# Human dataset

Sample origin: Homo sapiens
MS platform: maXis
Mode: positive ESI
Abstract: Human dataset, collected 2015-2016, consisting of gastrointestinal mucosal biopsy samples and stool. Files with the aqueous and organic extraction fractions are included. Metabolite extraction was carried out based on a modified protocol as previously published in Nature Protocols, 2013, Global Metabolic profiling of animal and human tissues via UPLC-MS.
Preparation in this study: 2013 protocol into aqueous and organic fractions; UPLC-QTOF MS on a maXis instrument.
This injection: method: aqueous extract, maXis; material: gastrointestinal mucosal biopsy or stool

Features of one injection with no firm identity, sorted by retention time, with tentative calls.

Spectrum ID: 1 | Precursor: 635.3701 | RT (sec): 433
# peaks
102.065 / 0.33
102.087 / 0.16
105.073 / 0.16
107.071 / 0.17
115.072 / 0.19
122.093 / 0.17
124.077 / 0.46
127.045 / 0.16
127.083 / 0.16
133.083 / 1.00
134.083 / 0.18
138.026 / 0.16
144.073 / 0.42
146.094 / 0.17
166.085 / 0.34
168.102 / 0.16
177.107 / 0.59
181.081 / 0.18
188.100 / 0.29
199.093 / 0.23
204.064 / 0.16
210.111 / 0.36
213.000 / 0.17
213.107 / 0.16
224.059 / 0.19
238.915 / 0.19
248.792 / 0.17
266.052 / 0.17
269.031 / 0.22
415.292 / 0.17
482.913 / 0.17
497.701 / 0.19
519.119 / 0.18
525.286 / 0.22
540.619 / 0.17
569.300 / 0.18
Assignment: By mass alone: 124.077 C7H10NO+, 107.071 C4H11O3+, 102.065 C3H8N3O+.

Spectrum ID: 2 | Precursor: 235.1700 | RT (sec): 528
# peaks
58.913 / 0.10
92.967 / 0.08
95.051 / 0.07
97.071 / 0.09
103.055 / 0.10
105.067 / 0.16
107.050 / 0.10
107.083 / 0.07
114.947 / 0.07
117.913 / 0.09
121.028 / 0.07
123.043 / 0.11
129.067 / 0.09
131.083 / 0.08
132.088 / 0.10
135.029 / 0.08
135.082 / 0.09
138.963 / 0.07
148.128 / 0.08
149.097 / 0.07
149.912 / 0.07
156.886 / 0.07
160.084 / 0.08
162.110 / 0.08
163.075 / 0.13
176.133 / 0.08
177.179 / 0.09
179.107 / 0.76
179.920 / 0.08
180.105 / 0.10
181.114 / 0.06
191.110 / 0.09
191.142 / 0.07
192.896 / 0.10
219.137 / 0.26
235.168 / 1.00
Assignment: C15H23O2+; most likely C15H22O2 as [M+H]+. No structure assigned.

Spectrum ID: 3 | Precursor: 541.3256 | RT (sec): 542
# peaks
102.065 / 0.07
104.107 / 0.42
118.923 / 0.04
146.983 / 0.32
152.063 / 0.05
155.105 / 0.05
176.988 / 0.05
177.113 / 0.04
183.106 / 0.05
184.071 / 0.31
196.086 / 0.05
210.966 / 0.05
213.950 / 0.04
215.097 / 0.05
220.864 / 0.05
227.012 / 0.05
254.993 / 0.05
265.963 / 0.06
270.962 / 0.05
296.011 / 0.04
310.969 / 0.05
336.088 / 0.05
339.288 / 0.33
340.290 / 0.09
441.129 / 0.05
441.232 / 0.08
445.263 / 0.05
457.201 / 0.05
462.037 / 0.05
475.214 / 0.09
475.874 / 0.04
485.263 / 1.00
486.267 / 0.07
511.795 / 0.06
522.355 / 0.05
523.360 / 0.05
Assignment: Mass differences fit C4H8 to 485.263. By mass alone: 104.107 C5H14NO+. Commonly read as 104.107 (choline), though other structures fit.

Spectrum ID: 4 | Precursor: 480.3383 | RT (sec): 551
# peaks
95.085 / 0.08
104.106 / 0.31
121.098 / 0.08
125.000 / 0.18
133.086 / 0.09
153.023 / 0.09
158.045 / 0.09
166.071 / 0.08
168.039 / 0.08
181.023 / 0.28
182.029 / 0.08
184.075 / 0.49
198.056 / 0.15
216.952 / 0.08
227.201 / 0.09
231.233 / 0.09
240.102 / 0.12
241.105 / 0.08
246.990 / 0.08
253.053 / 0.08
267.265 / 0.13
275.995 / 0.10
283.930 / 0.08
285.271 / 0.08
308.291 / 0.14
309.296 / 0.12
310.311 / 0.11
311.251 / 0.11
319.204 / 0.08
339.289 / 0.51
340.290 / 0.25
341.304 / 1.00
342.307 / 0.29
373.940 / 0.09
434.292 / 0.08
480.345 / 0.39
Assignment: By mass alone: 168.039 C6H6N3O3+, 104.106 C5H14NO+. Commonly read as 104.106 (choline), though other structures fit.

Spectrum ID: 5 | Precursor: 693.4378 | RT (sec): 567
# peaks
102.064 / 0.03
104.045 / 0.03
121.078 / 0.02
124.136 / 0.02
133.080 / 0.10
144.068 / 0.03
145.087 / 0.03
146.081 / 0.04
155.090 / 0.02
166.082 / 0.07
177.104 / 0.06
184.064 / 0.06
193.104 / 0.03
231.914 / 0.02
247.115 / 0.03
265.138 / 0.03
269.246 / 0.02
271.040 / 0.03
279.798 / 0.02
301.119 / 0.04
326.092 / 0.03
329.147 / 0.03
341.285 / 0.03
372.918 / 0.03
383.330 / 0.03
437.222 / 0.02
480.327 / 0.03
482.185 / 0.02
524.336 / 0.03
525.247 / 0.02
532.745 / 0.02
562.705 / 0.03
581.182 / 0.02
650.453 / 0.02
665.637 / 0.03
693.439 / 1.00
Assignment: By mass alone: 146.081 C6H12NO3+.

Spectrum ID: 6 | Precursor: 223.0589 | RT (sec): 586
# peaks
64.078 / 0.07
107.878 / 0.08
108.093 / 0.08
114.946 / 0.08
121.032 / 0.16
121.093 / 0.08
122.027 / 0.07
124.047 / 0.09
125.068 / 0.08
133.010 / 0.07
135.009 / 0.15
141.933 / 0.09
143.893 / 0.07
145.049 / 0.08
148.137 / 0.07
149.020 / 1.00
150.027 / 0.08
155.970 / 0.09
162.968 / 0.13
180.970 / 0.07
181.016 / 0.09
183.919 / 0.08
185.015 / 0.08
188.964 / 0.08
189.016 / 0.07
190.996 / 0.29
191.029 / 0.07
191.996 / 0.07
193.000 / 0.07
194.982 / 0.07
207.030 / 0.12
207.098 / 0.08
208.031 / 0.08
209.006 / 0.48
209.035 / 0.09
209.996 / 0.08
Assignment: Best ion formula, uncertain: C11H11O5+. A better scan would help confirm this. Some main peaks are unassigned, so the spectrum may be mixed.

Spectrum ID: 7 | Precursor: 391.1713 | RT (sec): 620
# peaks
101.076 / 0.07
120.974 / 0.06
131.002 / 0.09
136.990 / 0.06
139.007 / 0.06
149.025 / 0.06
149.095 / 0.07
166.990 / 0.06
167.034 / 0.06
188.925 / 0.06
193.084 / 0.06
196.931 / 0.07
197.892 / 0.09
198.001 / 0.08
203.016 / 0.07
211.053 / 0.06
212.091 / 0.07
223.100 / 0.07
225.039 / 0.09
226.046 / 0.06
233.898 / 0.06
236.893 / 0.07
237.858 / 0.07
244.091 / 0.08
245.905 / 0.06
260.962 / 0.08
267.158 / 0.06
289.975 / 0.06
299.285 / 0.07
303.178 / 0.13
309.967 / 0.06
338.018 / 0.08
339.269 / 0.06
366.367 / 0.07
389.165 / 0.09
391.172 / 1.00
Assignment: Best ion formula, uncertain: C19H28NaO7+.

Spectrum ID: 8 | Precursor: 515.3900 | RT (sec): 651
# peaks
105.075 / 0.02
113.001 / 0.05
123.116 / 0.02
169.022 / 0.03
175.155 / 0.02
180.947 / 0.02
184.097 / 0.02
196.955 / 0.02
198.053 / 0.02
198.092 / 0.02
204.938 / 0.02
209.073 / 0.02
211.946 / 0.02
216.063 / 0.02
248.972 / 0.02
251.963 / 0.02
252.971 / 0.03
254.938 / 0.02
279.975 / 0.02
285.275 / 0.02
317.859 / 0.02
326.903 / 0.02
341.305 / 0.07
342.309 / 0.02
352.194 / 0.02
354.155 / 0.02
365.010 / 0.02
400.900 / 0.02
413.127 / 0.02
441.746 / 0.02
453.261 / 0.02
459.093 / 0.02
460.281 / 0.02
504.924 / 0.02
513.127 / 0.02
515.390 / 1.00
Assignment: By mass alone: 123.116 C9H15+.

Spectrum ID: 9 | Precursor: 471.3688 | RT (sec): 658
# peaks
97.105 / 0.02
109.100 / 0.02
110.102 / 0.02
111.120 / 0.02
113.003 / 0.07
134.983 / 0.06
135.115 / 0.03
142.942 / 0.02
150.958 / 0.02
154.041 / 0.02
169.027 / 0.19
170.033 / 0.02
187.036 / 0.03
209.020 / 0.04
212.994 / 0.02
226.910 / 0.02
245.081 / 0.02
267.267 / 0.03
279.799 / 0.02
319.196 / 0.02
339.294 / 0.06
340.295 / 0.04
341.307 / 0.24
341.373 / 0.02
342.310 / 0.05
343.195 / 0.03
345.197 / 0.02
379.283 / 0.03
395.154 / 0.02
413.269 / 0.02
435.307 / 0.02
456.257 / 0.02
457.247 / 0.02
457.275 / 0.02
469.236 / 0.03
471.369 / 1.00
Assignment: Best ion formula, uncertain: C27H51O6+.

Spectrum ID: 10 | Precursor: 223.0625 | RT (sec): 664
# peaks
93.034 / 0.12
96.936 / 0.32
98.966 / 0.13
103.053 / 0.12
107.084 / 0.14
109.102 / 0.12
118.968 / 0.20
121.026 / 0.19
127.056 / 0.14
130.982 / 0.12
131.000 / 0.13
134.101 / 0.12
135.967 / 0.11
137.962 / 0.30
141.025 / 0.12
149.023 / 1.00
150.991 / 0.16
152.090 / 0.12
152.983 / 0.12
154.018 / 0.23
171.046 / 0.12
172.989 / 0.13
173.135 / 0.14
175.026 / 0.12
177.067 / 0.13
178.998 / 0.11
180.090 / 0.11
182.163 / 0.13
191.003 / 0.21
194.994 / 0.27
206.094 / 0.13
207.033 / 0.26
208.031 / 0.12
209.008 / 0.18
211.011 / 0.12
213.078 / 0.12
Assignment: By mass alone: 93.034 C6H5O+.

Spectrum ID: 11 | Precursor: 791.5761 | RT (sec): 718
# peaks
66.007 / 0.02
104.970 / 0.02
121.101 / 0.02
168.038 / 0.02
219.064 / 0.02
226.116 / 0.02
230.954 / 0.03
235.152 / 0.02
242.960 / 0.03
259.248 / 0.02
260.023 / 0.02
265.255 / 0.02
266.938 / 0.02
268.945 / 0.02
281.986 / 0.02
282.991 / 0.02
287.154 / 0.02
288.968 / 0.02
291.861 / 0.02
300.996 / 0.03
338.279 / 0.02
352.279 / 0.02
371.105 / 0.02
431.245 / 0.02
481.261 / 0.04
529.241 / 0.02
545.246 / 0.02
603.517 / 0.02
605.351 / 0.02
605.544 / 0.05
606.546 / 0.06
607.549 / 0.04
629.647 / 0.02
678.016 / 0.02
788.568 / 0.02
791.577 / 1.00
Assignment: Best ion formula, uncertain: C46H81NO7P+. What was isolated is the M+1 isotope of that ion.

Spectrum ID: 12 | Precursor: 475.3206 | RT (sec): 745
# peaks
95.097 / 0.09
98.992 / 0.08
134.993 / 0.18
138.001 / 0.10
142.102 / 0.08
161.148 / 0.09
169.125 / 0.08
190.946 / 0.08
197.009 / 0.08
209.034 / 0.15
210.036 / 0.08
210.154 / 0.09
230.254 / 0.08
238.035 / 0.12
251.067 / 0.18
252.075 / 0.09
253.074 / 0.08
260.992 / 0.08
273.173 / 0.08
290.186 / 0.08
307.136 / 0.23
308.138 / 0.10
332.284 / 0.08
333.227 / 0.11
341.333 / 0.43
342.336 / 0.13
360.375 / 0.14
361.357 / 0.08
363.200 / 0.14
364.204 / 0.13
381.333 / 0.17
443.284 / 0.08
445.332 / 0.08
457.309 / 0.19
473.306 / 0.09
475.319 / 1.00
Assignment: Mass differences fit H2O to 457.309.

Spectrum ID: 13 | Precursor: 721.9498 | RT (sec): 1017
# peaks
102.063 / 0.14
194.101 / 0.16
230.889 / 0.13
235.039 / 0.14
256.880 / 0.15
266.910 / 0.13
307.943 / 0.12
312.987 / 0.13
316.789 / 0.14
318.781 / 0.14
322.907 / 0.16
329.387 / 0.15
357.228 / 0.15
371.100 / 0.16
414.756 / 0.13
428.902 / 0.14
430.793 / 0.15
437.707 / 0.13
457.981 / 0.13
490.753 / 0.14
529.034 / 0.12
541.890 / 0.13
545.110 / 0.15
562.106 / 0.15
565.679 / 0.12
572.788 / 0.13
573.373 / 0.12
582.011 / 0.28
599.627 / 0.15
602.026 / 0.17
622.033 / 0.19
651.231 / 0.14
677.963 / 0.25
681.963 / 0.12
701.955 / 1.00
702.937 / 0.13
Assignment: Mass differences fit CO2 to 677.963, C6H12O6 to 541.890.
